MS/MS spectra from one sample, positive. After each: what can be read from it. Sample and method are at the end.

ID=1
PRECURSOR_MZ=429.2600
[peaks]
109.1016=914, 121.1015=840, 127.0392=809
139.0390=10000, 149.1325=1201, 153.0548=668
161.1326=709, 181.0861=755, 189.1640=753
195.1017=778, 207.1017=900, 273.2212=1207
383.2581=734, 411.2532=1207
By mass alone: 161.1326 C12H17+, 149.1325 C11H17+, 127.0392 C6H7O3+, 121.1015 C9H13+, 109.1016 C8H13+. Candidate ion formulas, none certain: C24H38NaO5+ (score 0.14, explains 100%). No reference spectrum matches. It comes off at 46.9 min.

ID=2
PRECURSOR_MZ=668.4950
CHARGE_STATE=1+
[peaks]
81.0705=410 (C6H9+), 87.0447=476 (C4H7O2+), 89.0603=2372 (C4H9O2+)
95.0861=539 (C7H11+), 109.1015=679 (C8H13+), 123.1171=602 (C9H15+)
133.0861=2333 (C6H13O3+), 177.1123=657 (C8H17O4+), 245.2266=510 (C18H29+)
297.2425=2244 (C18H33O3+), 298.2459=695, 305.2473=474 (C20H33O2+)
307.2632=10000 (C20H35O2+), 308.2669=636
Ion C34H70NO11+, likely [M+NH4]+ of C34H66O11; structure open. Confidence 0.70. It comes off at 47.0 min.
Possible structures for C34H66O11 [M+NH4]+ (probability): 12% CCCCCCC(O)CC=CCCCCCCCC(=O)OCCOCCOCCOCCOCCOCCOCCOCCO (in silico); 88% none of these

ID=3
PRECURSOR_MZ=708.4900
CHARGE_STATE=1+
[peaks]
57.0707=1449 (C4H9+), 87.0447=2271 (C4H7O2+), 89.0603=9341 (C4H9O2+)
131.0705=1511 (C6H11O3+), 133.0861=10000 (C6H13O3+), 165.0911=1207 (C10H13O2+)
177.1123=2659 (C8H17O4+), 233.1902=2058 (C16H25O+), 259.2059=1659 (C18H27O+)
277.2163=6475 (C18H29O2+), 303.2318=2323 (C20H31O2+), 317.2090=977
321.2425=5435 (C20H33O3+), 365.2688=988 (C22H37O4+)
Tentatively Octoxynol-11, CC(C)(C)CC(C)(C)c1ccc(OCCOCCOCCOCCOCCOCCOCCOCCOCCOCCOCCO)cc1 (C36H66O12, [M+NH4]+). Confidence 0.56. It comes off at 47.0 min.
Possible structures for C36H66O12 [M+NH4]+ (probability): 56% Octoxynol-11, CC(C)(C)CC(C)(C)c1ccc(OCCOCCOCCOCCOCCOCCOCCOCCOCCOCCOCCO)cc1; 8% CCCCCCCCc1ccc(OCCOCCOCCOCCOCCOCCOCCOCCOCCOCCOCCO)cc1; 36% none of these

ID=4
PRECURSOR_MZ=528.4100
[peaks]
57.0707=643 (C4H9+), 71.0863=1669 (C5H11+), 73.0655=650 (C4H9O+)
85.1018=2307 (C6H13+), 87.0447=605 (C4H7O2+), 89.0603=10000 (C4H9O2+)
117.0913=874 (C6H13O2+), 133.0860=7896 (C6H13O3+), 141.1637=525 (C10H21+)
177.1122=2678 (C8H17O4+), 229.2162=995 (C14H29O2+), 317.2110=1345
371.2273=633 (C16H35O9+), 511.3837=462 (C26H55O9+)
Likely CCCCCCCCCCOCCOCCOCCOCCOCCOCCOCCOCCO or a close isomer (C26H54O9, [M+NH4]+). Confidence 0.70. It comes off at 47.4 min.
Possible structures for C26H54O9 [M+NH4]+ (probability): 70% CCCCCCCCCCOCCOCCOCCOCCOCCOCCOCCOCCO; 30% none of these

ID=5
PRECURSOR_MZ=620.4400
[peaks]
72.0815=3691, 89.0603=7534 (C4H9O2+), 133.0860=7656 (C6H13O3+)
165.0911=1846 (C10H13O2+), 177.1122=2769 (C8H17O4+), 199.1442=1958
233.1900=1912 (C16H25O+), 235.1441=4814, 263.1390=10000
277.2162=5439 (C18H29O2+), 290.1499=3118, 321.2423=3523 (C20H33O3+)
332.1602=2056, 453.2132=2142
Ion formula C32H62NO10+; adduct and structure open. This scan alone may not settle the call. Confidence 0.93. It comes off at 47.4 min.

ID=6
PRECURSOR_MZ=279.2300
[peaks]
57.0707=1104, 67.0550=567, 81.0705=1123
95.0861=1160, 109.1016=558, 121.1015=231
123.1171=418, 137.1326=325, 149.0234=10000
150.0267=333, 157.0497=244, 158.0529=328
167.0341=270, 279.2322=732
Tentative composition C18H31O2+. Some main peaks are unassigned, so the spectrum may be mixed. It comes off at 47.3 min.

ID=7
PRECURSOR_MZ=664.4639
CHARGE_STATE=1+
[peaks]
57.0707=1478 (C4H9+), 87.0446=1899 (C4H7O2+), 89.0603=9316 (C4H9O2+)
121.0650=791 (C8H9O+), 131.0704=874 (C6H11O3+), 133.0860=10000 (C6H13O3+)
165.0910=1643 (C10H13O2+), 177.1121=3167 (C8H17O4+), 209.1173=840 (C12H17O3+)
233.1900=2124 (C16H25O+), 259.2056=1774 (C18H27O+), 277.2161=6714 (C18H29O2+)
303.2318=2025 (C20H31O2+), 321.2423=5020 (C20H33O3+)
[M+NH4]+ of C34H62O11; a weak lead is CCCCCCCCc1ccc(OCCOCCOCCOCCOCCOCCOCCOCCOCCOCCO)cc1 or something close to it. Confidence 0.52. It comes off at 47.1 min.
Possible structures for C34H62O11 [M+NH4]+ (probability): 8% CCCCCCCCc1ccc(OCCOCCOCCOCCOCCOCCOCCOCCOCCOCCO)cc1; 7% Oxtoxynol-10, CC(C)(C)CC(C)(C)c1ccc(OCCOCCOCCOCCOCCOCCOCCOCCOCCOCCO)cc1; 85% none of these

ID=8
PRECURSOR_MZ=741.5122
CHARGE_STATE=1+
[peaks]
86.0971=2406 (C5H12N+), 114.1281=10000 (C7H16N+), 184.2062=953 (C12H26N+)
202.2166=1125 (C12H28NO+), 256.1656=1174 (C12H22N3O3+), 257.1497=2095 (C12H21N2O4+)
282.2067=1021 (C16H28NO3+), 285.1446=4124 (C13H21N2O5+), 298.2489=2898 (C16H32N3O2+)
299.2330=7461 (C16H31N2O3+), 316.2596=1709 (C16H34N3O3+), 439.3644=1508 (C24H47N4O3+)
440.3482=2900, 724.4856=2063 (C37H66N5O9+)
Tentative composition C37H69N6O9+. Confidence 0.61. It comes off at 47.4 min.

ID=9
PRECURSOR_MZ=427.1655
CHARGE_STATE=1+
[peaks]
89.0603=1255, 144.0444=7349 (C9H6NO+), 151.0754=7842 (C9H11O2+)
158.0964=1787 (C11H12N+), 266.1174=1257 (C17H16NO2+), 271.0602=1489
282.1124=7959 (C17H16NO3+), 284.1280=4802 (C17H18NO3+), 289.0705=4089
337.0970=3862 (C22H13N2O2+), 371.1752=10000 (C24H23N2O2+), 377.1281=1497 (C25H17N2O2+)
409.1542=1611 (C26H21N2O3+), 427.1652=9170 (C26H23N2O4+ precursor)
Tentative composition C26H23N2O4+. Confidence 0.60. It comes off at 47.4 min.
Possible structures for C26H22N2O4 [M+H]+ (probability): 8% Cc1ccc(N2C(=O)C(=O)C(=C(O)c3c[nH]c4ccccc34)C2c2ccc(C)o2)c(C)c1; 6% Cc1ccc(C2C(=C(O)c3c[nH]c4ccccc34)C(=O)C(=O)N2c2cccc(C)c2C)o1; 5% CC(C)c1ccc(N2C(=O)C(=O)C(=C(O)c3c[nH]c4ccccc34)C2c2ccco2)cc1; 5% CCc1ccc(N2C(=O)C(=O)C(=C(O)c3c[nH]c4ccccc34)C2c2ccc(C)o2)cc1; 4% Cc1ccc(C)c(N2C(=O)C(=O)C(=C(O)c3c[nH]c4ccccc34)C2c2ccc(C)o2)c1; 72% none of these

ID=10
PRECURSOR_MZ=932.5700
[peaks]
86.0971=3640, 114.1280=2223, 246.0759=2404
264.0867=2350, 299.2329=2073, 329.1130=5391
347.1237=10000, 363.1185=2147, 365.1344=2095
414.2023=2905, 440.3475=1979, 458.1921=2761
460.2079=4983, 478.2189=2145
By mass alone: 114.1280 C7H16N+, 86.0971 C5H12N+. No formula scored well. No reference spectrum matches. It comes off at 47.3 min.

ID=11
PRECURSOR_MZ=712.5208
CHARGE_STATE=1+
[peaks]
81.0705=504 (C6H9+), 87.0446=474 (C4H7O2+), 89.0603=2368 (C4H9O2+)
95.0860=811 (C7H11+), 109.1015=654 (C8H13+), 123.1170=489 (C9H15+)
133.0860=2249 (C6H13O3+), 177.1122=623 (C8H17O4+), 245.2263=494 (C18H29+)
289.2525=427 (C20H33O+), 297.2423=490 (C18H33O3+), 307.2629=10000 (C20H35O2+)
308.2664=517, 333.2787=464 (C22H37O2+)
Tentative composition C36H74NO12+. Confidence 0.71. It comes off at 47.4 min.
Possible structures for C36H70O12 [M+NH4]+ (probability): 16% CCCCCCC(O)CC=CCCCCCCCC(=O)OCCOCCOCCOCCOCCOCCOCCOCCOCCO (in silico); 84% none of these

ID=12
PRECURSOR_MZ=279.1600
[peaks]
57.0707=1077 (C4H9+), 67.0550=494 (C5H7+), 81.0705=952 (C6H9+)
95.0860=1028 (C7H11+), 109.1015=486 (C8H13+), 123.1171=434 (C9H15+)
137.1326=325, 149.0233=10000 (C8H5O3+), 150.0267=252
157.0497=328, 158.0530=420, 167.0340=280
173.1326=201
Ion C16H23O4+, likely [M+H]+ of C16H22O4; structure open. Confidence 0.96. It comes off at 47.2 min.
Possible structures for C16H22O4 [M+H]+ (probability): 30% Dibutyl phthalate, CCCCOC(=O)c1ccccc1C(=O)OCCCC; 8% Diisobutyl phthalate, CC(C)COC(=O)c1ccccc1C(=O)OCC(C)C; 62% none of these

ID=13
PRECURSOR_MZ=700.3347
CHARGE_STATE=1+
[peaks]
72.0815=2864 (C4H10N+), 101.0602=1486 (C5H9O2+), 114.1281=1221 (C7H16N+)
219.1492=2179 (C13H19N2O+), 247.1442=4192 (C14H19N2O2+), 295.2633=1433 (C19H35O2+)
296.0916=1775, 310.1073=10000, 316.1655=2905 (C17H22N3O3+)
327.1341=1310 (C18H19N2O4+), 338.1022=4214, 344.1606=1270 (C18H22N3O4+)
355.1290=1656 (C19H19N2O5+), 454.1972=1203 (C24H28N3O6+)
Ion C38H46N5O8+, likely [M+H]+ of C38H45N5O8; structure open. Confidence 0.79. It comes off at 47.1 min.

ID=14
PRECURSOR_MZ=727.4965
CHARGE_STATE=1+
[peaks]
86.0971=979 (C5H12N+), 114.1281=10000 (C7H16N+), 202.2167=1440 (C12H28NO+)
243.1341=926 (C11H19N2O4+), 256.1656=1122 (C12H22N3O3+), 271.1289=1093 (C12H19N2O5+)
297.2426=2505 (C18H33O3+), 298.2491=2468 (C16H32N3O2+), 299.2330=6714 (C16H31N2O3+)
316.2596=1447 (C16H34N3O3+), 439.3646=1027 (C24H47N4O3+), 440.3482=2622
709.4859=2141 (C36H65N6O8+), 710.4698=2095 (C36H64N5O9+)
Tentative composition C36H67N6O9+. Confidence 0.59. It comes off at 47.3 min.

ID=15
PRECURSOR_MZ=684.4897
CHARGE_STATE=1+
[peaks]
89.0602=1322 (C4H9O2+), 133.0860=1227 (C6H13O3+), 177.1121=353
297.2421=10000 (C18H33O3+), 298.2455=369, 341.2684=504 (C20H37O4+)
359.0281=306
Ion C34H70NO12+, likely [M+NH4]+ of C34H66O12; structure open. Confidence 0.86. It comes off at 47.4 min.

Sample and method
Sample origin: Aspergillus nidulans
MS platform: Q Exactive
Preparation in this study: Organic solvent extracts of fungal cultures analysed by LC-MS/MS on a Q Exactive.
Sample: extract: organic solvent extract; genotype: rpdA knockdown; strain: FGSC A4
Project: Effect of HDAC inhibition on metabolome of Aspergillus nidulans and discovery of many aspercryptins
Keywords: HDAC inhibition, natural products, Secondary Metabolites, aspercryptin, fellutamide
